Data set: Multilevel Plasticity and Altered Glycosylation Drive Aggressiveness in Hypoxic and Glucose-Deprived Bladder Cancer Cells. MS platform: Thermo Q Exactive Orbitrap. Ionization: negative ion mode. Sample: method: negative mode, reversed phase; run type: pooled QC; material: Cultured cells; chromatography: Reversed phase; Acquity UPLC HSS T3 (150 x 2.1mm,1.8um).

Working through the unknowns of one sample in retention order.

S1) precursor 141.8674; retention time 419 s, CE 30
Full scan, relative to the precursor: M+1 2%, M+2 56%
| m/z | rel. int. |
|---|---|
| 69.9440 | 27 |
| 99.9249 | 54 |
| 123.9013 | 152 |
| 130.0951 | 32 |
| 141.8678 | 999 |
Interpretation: Likely inorganic or metal-containing ion.

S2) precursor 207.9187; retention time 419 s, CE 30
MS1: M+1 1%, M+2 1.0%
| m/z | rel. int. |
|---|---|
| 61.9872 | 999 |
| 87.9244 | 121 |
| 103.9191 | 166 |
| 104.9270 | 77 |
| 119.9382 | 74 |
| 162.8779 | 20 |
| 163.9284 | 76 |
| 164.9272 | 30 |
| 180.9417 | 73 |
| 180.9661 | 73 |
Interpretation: Likely inorganic or metal-containing ion.

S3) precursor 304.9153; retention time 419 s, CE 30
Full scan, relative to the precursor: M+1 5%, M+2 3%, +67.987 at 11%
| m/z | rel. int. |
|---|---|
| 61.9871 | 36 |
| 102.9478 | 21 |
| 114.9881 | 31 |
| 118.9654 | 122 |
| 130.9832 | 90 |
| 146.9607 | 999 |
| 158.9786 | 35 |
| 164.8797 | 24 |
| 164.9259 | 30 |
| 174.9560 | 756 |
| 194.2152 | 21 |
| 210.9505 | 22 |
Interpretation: Likely inorganic or metal-containing ion.
